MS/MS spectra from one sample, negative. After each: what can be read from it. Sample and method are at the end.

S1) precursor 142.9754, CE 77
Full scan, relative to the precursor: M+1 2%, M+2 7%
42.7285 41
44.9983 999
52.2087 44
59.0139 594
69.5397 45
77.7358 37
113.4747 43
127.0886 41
Probably not a sample metabolite as such: salt cluster ion, C3H4O4K-. A better scan would help confirm this. RT 495 s.

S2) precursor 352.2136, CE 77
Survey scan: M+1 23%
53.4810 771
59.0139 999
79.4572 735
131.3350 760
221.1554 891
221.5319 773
Tentative composition C19H30NO5-. Much of the strong signal is not assigned to this ion. RT 493 s.

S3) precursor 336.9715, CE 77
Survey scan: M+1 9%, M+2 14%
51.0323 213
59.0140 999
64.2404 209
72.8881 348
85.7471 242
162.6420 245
Probably not a sample metabolite as such: salt cluster ion, C8H12O8NaK2-. A better scan would help confirm this. RT 495 s.

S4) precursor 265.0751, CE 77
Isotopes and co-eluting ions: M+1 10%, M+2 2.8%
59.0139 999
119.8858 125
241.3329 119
Tentative composition C10H17O6S-. A better scan would help confirm this. RT 493 s.
Peak formulas, by exact mass: m/z 59.0139 C2H3O2-

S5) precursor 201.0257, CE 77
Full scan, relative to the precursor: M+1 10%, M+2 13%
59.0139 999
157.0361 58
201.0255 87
Ranked ion formulas (unconfirmed): C5H13O4S2- (score 0.11, explains 59%). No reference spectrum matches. RT 494 s.

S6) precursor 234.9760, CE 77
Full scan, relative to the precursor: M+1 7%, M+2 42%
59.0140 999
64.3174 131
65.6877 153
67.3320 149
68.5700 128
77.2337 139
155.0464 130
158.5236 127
Likely inorganic or metal-containing ion. A better scan would help confirm this. RT 495 s.

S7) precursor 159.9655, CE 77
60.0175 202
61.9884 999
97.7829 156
Probably not a sample metabolite as such: salt cluster ion, C2H3NO5K-. A better scan would help confirm this. RT 493 s.

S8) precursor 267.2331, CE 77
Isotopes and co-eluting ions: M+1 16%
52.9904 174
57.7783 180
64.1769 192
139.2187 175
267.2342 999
Tentative composition C17H31O2-. A better scan would help confirm this. RT 494 s.

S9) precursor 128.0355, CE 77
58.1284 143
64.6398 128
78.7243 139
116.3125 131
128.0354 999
Tentative composition C5H6NO3-. A better scan would help confirm this. RT 495 s.

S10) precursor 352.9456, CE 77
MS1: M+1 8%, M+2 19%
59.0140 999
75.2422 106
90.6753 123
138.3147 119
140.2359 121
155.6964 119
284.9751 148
Tentative composition C9H5O13S-. A better scan would help confirm this. RT 496 s.

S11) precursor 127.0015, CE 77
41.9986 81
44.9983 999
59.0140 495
Probably not a sample metabolite as such: salt cluster ion, C3H4O4Na-. RT 493 s.

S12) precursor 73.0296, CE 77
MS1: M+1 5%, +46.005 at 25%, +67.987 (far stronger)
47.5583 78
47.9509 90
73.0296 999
Composition C3H5O2-; not identified further. A better scan would help confirm this. RT 493 s.

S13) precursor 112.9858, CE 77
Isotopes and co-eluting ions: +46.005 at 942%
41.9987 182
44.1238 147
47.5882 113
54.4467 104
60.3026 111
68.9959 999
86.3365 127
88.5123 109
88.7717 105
[M-H]- of C2HF3O2; best candidate, uncertain: Trifluoroacetic acid, O=C(O)C(F)(F)F. RT 494 s.
Peak formulas, by exact mass: m/z 68.9959 CF3- (loss of CO2)
Ranked candidates for C2HF3O2 [M-H]-: 52% Trifluoroacetic acid, O=C(O)C(F)(F)F | 48% none of these

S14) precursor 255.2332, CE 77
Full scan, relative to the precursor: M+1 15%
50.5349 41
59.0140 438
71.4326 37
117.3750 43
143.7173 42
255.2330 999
C16H31O2-; most likely C16H32O2 as [M-H]-. No structure assigned. A better scan would help confirm this. RT 493 s.
Peak formulas, by exact mass: m/z 59.0140 C2H3O2- (loss of C14H28) | m/z 255.2330 precursor
Ranked candidates for C16H32O2 [M-H]-: 26% Tetradecyl acetate, CCCCCCCCCCCCCCOC(C)=O | 3% tetradecan-2-yl acetate, CCCCCCCCCCCCC(C)OC(C)=O | 3% tetradecan-6-yl acetate, CCCCCCCCC(CCCCC)OC(C)=O | 3% tetradecan-7-yl acetate, CCCCCCCC(CCCCCC)OC(C)=O | 65% none of these

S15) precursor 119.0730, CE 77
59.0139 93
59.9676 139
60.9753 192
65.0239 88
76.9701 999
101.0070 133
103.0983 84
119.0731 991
Likely inorganic or metal-containing ion. The spectrum may be mixed. RT 495 s.

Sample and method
MS platform: Thermo Orbitrap Exploris 240
Run type: pooled QC
Sample: material: Bacterial cells
Data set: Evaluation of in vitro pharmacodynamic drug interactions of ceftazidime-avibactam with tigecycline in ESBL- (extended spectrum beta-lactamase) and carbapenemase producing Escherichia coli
